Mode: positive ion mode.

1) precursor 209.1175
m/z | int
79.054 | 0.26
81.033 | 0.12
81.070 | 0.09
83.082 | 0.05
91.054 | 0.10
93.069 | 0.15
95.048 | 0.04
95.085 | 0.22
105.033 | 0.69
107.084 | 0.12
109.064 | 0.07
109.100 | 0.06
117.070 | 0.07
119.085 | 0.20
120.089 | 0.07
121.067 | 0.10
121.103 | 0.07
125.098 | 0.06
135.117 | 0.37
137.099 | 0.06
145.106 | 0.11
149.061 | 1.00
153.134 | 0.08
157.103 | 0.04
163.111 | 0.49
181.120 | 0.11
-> Ion formula C12H17O3+; adduct and structure open. This scan alone may not settle the call. RT 196 s.

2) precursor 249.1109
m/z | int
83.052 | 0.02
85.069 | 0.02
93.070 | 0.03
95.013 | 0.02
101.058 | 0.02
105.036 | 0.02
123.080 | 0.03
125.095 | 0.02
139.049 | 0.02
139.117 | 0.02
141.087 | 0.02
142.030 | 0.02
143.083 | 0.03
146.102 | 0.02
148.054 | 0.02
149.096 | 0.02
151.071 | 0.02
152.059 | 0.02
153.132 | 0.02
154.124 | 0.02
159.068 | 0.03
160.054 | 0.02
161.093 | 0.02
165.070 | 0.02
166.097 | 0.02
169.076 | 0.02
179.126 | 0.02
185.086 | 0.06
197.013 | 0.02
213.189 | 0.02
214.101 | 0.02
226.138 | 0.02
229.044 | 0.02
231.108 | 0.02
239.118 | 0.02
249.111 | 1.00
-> Tentative composition C12H18NaO4+. This scan alone may not settle the call. RT 196 s.

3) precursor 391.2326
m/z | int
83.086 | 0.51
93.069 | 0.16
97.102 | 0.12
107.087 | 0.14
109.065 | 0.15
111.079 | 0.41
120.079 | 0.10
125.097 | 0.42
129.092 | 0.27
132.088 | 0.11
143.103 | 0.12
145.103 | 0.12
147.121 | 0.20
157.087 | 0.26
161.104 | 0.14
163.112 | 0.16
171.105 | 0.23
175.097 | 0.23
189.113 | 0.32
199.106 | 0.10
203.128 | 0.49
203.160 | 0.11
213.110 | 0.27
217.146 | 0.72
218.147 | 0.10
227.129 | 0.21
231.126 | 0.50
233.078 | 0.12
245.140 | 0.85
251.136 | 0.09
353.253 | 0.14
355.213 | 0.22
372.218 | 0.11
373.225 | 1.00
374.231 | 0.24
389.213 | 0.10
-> Tentative composition C19H35O8+. This scan alone may not settle the call. RT 198 s.

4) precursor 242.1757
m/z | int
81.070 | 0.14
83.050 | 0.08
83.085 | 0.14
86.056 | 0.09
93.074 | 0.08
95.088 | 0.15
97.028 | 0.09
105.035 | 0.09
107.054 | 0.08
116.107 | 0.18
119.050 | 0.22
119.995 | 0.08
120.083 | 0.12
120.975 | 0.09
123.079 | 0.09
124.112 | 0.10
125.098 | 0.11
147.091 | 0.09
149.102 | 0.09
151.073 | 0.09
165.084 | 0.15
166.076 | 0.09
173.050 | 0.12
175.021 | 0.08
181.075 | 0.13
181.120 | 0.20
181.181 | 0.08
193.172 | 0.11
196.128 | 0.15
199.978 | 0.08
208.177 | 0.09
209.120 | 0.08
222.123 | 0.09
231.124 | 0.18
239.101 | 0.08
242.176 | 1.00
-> Tentative composition C13H24NO3+. RT 199 s.

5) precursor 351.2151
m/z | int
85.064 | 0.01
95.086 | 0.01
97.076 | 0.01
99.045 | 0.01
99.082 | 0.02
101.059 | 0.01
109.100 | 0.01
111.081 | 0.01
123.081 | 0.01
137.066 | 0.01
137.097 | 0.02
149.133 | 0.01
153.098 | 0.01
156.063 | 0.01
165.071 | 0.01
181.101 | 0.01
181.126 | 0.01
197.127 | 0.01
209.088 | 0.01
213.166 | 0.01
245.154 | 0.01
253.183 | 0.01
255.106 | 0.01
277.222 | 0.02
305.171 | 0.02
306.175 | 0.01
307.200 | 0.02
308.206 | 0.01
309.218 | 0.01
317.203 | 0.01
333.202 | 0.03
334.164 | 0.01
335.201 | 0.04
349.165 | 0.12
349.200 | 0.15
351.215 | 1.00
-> Tentative composition C18H32NaO5+. This scan alone may not settle the call. RT 199 s.

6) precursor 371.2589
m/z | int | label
81.069 | 0.16 | 
93.070 | 0.16 | C7H9+
95.085 | 0.12 | C7H11+
99.045 | 0.10 | C5H7O2+
107.086 | 0.13 | C8H11+
109.102 | 0.13 | C8H13+
119.087 | 0.15 | 
125.097 | 0.13 | C8H13O+
131.086 | 0.12 | C10H11+
133.100 | 0.13 | C10H13+
143.087 | 0.20 | C11H11+
145.102 | 0.44 | C11H13+
155.085 | 0.16 | C12H11+
155.110 | 0.18 | 
157.103 | 0.14 | 
159.118 | 0.21 | C12H15+
165.070 | 0.12 | C13H9+
170.106 | 0.09 | 
171.117 | 0.14 | C13H15+
178.075 | 0.11 | 
181.101 | 0.14 | C14H13+
183.120 | 0.15 | 
196.123 | 0.10 | 
197.133 | 0.12 | C15H17+
211.150 | 0.17 | 
223.147 | 0.09 | 
237.166 | 0.16 | 
245.157 | 0.12 | 
311.210 | 0.09 | 
317.227 | 0.15 | C24H29+ loss of 3 H2O
335.238 | 0.35 | C24H31O+ loss of 2 H2O
343.264 | 0.09 | C23H35O2+ loss of CO
353.247 | 1.00 | C24H33O2+ loss of H2O
354.252 | 0.17 | 
369.208 | 0.12 | 
371.262 | 0.46 | C24H35O3+ (precursor)
-> Ion formula C24H35O3+; adduct and structure open. This scan alone may not settle the call. RT 199 s.

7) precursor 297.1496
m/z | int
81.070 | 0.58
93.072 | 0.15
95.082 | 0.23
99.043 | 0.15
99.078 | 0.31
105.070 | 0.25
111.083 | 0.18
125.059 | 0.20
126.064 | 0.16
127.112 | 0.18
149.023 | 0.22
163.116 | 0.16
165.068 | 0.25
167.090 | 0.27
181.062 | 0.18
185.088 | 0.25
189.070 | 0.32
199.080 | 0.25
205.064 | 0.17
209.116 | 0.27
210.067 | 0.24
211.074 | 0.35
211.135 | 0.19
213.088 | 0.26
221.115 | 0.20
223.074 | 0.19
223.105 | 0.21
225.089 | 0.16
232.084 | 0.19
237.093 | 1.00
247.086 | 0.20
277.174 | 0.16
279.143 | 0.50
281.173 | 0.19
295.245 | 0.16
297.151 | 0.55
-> Low-mass fragments fit 127.112 C8H15O+, 105.070 C8H9+, 81.070 C6H9+. RT 200 s.

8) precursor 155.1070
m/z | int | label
81.068 | 0.06 | 
85.029 | 0.42 | C4H5O2+ loss of C5H10
93.071 | 0.13 | C7H9+ loss of C2H6O2
95.085 | 0.96 | C7H11+ loss of C2H4O2
96.090 | 0.04 | 
97.990 | 0.09 | 
99.042 | 0.04 | 
99.080 | 0.30 | C6H11O+ loss of C3H4O
101.060 | 0.17 | C5H9O2+ loss of C4H6
102.925 | 0.05 | 
109.065 | 0.05 | C7H9O+ loss of C2H6O
109.101 | 0.66 | C8H13+ loss of CH2O2
110.105 | 0.09 | 
111.077 | 0.04 | 
113.061 | 0.11 | 
113.965 | 0.15 | 
119.085 | 0.18 | C9H11+ loss of 2 H2O
127.112 | 0.09 | C8H15O+ loss of CO
132.961 | 0.05 | 
133.049 | 0.09 | 
137.096 | 0.43 | C9H13O+ loss of H2O
138.105 | 0.06 | 
139.071 | 0.04 | 
142.056 | 0.06 | 
155.107 | 1.00 | C9H15O2+ (precursor)
-> Ion C9H15O2+, likely [M+H]+ of C9H14O2; structure open. RT 201 s.
Possible structures for C9H14O2 [M+H]+ (probability): 5-pent-1-enyloxolan-2-one, CCCC=CC1CCC(=O)O1 0.14; 5-(3-methylbut-1-enyl)oxolan-2-one, CC(C)C=CC1CCC(=O)O1 0.04; none of these 0.82

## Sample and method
Sample origin: Homo sapiens
Acquired on: maXis
Study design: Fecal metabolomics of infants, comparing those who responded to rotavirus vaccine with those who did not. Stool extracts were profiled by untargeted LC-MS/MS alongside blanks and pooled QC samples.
Clinical group: rotavirus vaccine responder
Cesarean delivery: No
Material: stool
Extract: 90% ethanol
Treatment: antibiotic use: <1 month
Data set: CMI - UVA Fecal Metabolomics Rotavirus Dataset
